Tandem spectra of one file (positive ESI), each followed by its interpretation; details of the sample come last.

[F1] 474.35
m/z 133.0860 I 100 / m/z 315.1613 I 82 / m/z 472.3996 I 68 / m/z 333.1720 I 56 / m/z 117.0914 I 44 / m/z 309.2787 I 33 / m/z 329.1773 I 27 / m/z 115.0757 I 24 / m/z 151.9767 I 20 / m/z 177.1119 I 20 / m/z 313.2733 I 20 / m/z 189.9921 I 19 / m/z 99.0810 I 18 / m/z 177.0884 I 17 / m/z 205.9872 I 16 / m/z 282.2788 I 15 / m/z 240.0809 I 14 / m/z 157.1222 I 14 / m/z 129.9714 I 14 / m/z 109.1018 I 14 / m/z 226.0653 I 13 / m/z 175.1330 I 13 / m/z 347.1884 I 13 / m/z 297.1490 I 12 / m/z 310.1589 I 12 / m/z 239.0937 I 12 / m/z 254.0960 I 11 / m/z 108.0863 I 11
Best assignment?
By mass alone: 117.0914 C6H13O2+, 115.0757 C6H11O2+, 109.1018 C8H13+, 99.0810 C6H11O+. No confident formula. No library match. Retention time: 1980 s.

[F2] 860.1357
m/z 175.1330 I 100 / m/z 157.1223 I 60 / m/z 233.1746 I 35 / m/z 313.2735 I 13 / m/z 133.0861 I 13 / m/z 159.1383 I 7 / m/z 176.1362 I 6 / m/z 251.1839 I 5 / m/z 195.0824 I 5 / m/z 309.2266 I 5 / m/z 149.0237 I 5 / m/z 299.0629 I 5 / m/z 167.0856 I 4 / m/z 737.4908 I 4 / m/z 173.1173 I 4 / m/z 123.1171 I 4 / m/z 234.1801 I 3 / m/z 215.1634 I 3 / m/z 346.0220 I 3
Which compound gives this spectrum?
By mass alone: 159.1383 C9H19O2+. No confident formula. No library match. Retention time: 1981 s.

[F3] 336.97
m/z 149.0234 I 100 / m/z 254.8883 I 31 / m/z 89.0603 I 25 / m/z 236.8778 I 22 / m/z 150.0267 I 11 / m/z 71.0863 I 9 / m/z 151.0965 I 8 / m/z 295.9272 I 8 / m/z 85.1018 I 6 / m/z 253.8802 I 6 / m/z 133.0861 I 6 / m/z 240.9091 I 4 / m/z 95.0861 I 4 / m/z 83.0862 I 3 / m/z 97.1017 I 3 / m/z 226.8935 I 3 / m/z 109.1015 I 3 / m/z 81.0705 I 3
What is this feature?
By mass alone: 89.0603 C4H9O2+, 85.1018 C6H13+, 71.0863 C5H11+. Possible markers: 89.0603 (polyethylene glycol unit). No confident formula. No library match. Retention time: 1981 s.

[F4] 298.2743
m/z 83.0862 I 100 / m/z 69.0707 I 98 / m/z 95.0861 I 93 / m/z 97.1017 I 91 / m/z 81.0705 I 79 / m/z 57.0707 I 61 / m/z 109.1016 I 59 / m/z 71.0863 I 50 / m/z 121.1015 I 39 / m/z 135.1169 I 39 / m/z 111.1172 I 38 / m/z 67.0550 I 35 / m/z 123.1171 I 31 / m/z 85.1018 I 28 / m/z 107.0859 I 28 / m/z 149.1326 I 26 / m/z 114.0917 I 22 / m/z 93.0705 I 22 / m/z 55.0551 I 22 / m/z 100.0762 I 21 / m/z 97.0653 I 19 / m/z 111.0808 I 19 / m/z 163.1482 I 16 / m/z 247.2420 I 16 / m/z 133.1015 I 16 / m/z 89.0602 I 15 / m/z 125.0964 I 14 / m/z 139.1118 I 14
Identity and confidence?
By mass alone: 125.0964 C8H13O+, 123.1171 C9H15+, 114.0917 C6H12NO+, 111.1172 C8H15+, 111.0808 C7H11O+, 109.1016 C8H13+, 100.0762 C5H10NO+, 97.1017 C7H13+, 97.0653 C6H9O+, 95.0861 C7H11+, 93.0705 C7H9+, 89.0602 C4H9O2+, 85.1018 C6H13+, 83.0862 C6H11+, 81.0705 C6H9+, 71.0863 C5H11+, 69.0707 C5H9+, 67.0550 C5H7+. Possible markers: 89.0602 (polyethylene glycol unit). No confident formula. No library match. Retention time: 1982 s.

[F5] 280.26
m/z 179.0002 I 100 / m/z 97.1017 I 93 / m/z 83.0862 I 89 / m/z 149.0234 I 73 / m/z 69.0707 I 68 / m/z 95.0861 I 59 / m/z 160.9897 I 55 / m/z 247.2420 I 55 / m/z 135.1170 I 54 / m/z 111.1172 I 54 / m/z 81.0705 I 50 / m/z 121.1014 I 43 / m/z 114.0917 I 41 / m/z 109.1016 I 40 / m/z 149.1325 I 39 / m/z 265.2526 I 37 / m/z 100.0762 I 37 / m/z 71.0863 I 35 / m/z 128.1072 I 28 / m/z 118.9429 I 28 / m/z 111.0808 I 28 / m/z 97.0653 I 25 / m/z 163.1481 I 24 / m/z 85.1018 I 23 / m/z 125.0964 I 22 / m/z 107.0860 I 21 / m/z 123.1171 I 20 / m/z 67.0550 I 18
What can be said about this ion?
By mass alone: 85.1018 C6H13+, 71.0863 C5H11+, 69.0707 C5H9+, 67.0550 C5H7+. No confident formula. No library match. Retention time: 1982 s.

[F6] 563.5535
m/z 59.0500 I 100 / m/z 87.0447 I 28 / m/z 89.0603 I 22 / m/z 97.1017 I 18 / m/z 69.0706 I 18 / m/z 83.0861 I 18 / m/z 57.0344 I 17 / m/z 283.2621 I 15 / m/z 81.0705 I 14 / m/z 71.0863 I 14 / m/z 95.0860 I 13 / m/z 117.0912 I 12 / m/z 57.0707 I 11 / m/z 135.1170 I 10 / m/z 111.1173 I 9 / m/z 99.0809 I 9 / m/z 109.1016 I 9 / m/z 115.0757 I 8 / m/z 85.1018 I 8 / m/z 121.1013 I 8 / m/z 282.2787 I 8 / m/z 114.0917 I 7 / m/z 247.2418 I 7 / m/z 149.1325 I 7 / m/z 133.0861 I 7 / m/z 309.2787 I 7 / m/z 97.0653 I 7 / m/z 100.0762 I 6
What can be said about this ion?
By mass alone: 135.1170 C10H15+, 121.1013 C9H13+, 117.0912 C6H13O2+, 115.0757 C6H11O2+, 114.0917 C6H12NO+, 111.1173 C8H15+, 109.1016 C8H13+, 100.0762 C5H10NO+, 99.0809 C6H11O+, 97.1017 C7H13+, 97.0653 C6H9O+, 95.0860 C7H11+, 89.0603 C4H9O2+, 87.0447 C4H7O2+, 85.1018 C6H13+, 83.0861 C6H11+, 81.0705 C6H9+, 71.0863 C5H11+, 69.0706 C5H9+, 59.0500 C3H7O+. Possible markers: 89.0603 (polyethylene glycol unit). No confident formula. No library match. Retention time: 1982 s.

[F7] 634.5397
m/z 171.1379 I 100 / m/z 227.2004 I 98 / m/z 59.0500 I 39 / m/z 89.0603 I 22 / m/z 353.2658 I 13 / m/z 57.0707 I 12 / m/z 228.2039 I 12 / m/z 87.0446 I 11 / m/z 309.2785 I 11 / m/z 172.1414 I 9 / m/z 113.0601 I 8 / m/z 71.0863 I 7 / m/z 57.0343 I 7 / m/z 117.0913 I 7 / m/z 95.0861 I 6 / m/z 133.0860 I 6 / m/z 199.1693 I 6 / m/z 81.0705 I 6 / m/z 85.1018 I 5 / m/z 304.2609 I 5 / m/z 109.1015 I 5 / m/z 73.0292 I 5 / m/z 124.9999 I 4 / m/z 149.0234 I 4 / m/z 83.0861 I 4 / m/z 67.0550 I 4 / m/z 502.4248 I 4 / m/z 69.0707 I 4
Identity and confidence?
By mass alone: 117.0913 C6H13O2+, 113.0601 C6H9O2+, 109.1015 C8H13+, 95.0861 C7H11+, 89.0603 C4H9O2+, 87.0446 C4H7O2+, 85.1018 C6H13+, 81.0705 C6H9+, 71.0863 C5H11+, 59.0500 C3H7O+, 57.0707 C4H9+, 57.0343 C3H5O+. Possible markers: 89.0603 (polyethylene glycol unit). No confident formula. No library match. Retention time: 1982 s.

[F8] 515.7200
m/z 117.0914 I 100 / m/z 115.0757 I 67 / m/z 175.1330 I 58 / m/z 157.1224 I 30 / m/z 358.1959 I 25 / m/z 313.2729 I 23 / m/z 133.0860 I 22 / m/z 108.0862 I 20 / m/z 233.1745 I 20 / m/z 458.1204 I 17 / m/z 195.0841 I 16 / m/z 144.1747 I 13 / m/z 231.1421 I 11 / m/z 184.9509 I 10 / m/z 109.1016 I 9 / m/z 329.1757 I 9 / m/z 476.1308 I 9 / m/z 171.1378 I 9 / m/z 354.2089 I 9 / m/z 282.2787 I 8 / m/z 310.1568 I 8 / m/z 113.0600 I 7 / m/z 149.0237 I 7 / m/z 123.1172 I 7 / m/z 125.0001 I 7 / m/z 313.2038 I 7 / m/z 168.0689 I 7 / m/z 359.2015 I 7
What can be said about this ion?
By mass alone: 123.1172 C9H15+, 117.0914 C6H13O2+, 115.0757 C6H11O2+, 113.0600 C6H9O2+, 109.1016 C8H13+. No confident formula. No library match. Retention time: 1982 s.

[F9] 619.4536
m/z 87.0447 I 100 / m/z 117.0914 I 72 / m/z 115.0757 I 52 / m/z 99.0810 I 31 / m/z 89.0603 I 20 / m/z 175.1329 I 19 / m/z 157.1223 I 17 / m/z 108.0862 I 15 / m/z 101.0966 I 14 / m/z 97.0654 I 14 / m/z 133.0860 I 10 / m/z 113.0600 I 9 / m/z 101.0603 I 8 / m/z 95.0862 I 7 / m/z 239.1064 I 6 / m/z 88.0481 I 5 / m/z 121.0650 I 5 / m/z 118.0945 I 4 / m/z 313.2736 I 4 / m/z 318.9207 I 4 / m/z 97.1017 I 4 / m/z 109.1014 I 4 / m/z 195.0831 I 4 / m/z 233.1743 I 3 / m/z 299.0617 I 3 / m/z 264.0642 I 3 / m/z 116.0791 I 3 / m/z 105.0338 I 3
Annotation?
By mass alone: 117.0914 C6H13O2+, 115.0757 C6H11O2+, 113.0600 C6H9O2+, 101.0966 C6H13O+, 101.0603 C5H9O2+, 99.0810 C6H11O+, 97.0654 C6H9O+, 95.0862 C7H11+, 89.0603 C4H9O2+, 87.0447 C4H7O2+. Possible markers: 89.0603 (polyethylene glycol unit). No confident formula. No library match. Retention time: 1983 s.

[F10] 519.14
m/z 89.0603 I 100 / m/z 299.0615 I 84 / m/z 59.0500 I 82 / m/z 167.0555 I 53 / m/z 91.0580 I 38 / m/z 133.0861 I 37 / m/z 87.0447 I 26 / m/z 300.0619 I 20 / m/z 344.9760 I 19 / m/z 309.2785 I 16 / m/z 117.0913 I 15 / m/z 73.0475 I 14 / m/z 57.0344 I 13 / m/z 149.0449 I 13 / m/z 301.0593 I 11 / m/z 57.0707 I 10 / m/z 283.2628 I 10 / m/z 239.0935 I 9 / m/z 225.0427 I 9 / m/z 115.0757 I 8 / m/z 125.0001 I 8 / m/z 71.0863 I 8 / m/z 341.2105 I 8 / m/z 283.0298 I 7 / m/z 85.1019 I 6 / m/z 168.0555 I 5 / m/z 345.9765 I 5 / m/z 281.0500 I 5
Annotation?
Likely siloxane background ion. (p = 0.95). Retention time: 1983 s.

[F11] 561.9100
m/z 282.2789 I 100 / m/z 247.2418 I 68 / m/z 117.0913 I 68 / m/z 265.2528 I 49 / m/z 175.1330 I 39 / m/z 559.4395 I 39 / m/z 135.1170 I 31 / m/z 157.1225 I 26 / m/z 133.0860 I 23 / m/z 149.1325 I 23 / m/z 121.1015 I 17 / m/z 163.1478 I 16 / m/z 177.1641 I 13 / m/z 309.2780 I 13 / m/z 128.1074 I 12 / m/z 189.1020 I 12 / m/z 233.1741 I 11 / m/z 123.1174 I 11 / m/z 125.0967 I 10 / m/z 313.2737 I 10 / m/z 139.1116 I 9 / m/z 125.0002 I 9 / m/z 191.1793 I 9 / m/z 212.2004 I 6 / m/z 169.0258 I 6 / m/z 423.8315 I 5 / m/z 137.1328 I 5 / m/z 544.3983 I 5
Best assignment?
By mass alone: 137.1328 C10H17+, 135.1170 C10H15+, 128.1074 C7H14NO+, 125.0967 C8H13O+, 123.1174 C9H15+, 121.1015 C9H13+, 117.0913 C6H13O2+. No confident formula. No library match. Retention time: 1983 s.

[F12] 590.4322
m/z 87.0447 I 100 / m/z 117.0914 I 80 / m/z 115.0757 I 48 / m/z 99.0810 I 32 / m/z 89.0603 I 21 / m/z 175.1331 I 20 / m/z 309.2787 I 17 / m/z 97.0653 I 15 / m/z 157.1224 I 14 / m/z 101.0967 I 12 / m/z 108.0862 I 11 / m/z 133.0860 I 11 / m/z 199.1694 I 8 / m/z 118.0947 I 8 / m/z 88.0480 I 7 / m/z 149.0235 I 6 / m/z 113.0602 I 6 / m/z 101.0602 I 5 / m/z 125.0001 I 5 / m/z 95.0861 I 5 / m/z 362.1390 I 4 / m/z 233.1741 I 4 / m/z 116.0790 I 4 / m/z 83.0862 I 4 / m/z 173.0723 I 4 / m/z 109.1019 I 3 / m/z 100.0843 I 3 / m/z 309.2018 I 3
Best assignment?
By mass alone: 117.0914 C6H13O2+, 115.0757 C6H11O2+, 113.0602 C6H9O2+, 101.0967 C6H13O+, 101.0602 C5H9O2+, 99.0810 C6H11O+, 97.0653 C6H9O+, 89.0603 C4H9O2+, 87.0447 C4H7O2+. Possible markers: 89.0603 (polyethylene glycol unit). No confident formula. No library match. Retention time: 1984 s.

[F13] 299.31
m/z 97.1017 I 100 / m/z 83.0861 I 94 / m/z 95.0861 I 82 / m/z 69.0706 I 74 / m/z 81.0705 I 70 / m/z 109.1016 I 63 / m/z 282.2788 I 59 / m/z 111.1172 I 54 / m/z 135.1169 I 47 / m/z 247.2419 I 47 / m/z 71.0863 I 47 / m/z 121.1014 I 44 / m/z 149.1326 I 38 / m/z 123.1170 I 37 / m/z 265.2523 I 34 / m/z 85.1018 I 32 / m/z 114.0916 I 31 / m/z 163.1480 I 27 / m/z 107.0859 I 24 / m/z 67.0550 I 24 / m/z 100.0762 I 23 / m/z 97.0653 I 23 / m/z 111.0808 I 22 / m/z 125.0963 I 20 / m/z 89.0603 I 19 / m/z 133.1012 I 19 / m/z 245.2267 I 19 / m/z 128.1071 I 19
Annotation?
By mass alone: 97.1017 C7H13+, 97.0653 C6H9O+, 95.0861 C7H11+, 89.0603 C4H9O2+, 85.1018 C6H13+, 83.0861 C6H11+, 81.0705 C6H9+, 71.0863 C5H11+, 69.0706 C5H9+, 67.0550 C5H7+. Possible markers: 89.0603 (polyethylene glycol unit). No confident formula. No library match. Retention time: 1984 s.

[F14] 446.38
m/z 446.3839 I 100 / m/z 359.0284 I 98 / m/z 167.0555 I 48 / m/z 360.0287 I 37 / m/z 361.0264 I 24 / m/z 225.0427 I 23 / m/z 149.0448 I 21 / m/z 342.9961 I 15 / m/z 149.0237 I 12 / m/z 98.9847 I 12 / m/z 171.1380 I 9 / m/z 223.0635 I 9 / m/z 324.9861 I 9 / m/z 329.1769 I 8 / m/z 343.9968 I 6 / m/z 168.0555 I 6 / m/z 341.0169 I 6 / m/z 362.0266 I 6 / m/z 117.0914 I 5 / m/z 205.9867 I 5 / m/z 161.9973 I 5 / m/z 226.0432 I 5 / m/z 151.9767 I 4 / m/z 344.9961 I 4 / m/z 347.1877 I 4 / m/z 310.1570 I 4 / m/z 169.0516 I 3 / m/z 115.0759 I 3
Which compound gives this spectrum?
Likely siloxane background ion. (p = 0.95). Retention time: 1985 s.

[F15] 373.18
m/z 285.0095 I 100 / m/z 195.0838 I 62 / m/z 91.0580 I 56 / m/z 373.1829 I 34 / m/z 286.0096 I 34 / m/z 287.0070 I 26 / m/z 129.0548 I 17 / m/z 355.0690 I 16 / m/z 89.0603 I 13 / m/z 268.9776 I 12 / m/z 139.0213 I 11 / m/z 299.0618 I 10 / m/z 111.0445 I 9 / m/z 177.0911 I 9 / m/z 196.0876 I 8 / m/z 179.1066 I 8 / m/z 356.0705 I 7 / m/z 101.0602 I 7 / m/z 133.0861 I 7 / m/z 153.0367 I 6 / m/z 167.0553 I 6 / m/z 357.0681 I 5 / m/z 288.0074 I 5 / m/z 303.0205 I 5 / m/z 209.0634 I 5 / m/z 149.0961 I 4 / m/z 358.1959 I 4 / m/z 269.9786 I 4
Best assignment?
By mass alone: 129.0548 C6H9O3+, 111.0445 C6H7O2+, 101.0602 C5H9O2+, 89.0603 C4H9O2+. No confident formula. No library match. Retention time: 1987 s.

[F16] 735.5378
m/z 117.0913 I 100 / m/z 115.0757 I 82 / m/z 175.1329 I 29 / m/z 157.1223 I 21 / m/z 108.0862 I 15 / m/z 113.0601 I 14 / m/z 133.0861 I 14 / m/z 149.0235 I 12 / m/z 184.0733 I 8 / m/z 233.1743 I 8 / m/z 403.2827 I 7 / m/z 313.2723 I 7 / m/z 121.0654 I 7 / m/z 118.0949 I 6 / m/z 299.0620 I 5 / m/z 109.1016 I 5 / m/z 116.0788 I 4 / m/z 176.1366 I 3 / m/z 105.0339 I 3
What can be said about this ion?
By mass alone: 121.0654 C8H9O+, 117.0913 C6H13O2+, 115.0757 C6H11O2+, 113.0601 C6H9O2+. No confident formula. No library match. Retention time: 1987 s.

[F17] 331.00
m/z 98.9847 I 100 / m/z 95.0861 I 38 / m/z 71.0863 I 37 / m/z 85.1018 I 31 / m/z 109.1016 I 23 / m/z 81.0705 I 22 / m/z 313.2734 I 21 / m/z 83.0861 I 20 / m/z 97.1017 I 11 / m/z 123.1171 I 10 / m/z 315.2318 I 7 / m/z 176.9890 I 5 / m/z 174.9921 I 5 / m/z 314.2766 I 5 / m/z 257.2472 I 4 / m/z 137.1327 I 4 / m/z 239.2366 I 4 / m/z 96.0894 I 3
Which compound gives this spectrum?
By mass alone: 123.1171 C9H15+, 109.1016 C8H13+, 97.1017 C7H13+, 95.0861 C7H11+, 85.1018 C6H13+, 83.0861 C6H11+, 81.0705 C6H9+, 71.0863 C5H11+. No confident formula. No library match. Retention time: 1987 s.

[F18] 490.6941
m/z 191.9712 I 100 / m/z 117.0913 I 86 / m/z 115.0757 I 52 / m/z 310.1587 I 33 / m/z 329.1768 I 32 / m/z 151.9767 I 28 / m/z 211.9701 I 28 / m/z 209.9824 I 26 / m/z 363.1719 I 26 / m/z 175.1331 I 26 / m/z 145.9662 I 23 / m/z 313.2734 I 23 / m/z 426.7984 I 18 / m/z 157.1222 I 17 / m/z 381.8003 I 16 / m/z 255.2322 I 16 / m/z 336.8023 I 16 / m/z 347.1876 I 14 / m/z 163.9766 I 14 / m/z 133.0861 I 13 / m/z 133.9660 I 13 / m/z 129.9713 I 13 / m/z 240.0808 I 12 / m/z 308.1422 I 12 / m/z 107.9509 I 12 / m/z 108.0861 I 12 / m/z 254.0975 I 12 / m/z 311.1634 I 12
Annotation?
By mass alone: 117.0913 C6H13O2+, 115.0757 C6H11O2+. No confident formula. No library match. Retention time: 1987 s.

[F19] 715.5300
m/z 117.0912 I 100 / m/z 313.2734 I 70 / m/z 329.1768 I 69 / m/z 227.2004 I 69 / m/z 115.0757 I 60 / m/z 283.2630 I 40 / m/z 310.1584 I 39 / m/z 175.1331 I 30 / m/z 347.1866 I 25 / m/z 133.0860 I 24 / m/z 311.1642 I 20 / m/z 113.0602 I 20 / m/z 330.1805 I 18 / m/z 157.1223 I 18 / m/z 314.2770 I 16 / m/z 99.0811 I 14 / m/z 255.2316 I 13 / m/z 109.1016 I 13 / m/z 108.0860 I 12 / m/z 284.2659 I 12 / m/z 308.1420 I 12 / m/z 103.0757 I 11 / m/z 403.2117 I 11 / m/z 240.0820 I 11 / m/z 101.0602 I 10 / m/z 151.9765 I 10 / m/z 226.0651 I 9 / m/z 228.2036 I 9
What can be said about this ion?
By mass alone: 117.0912 C6H13O2+, 115.0757 C6H11O2+, 113.0602 C6H9O2+, 109.1016 C8H13+, 103.0757 C5H11O2+, 101.0602 C5H9O2+, 99.0811 C6H11O+. No confident formula. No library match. Retention time: 1987 s.

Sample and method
Organism: Theonella swinhoei
Mass spectrometer: Q Exactive
Strain: yellow chemotype
Material: whole sponge
Dataset: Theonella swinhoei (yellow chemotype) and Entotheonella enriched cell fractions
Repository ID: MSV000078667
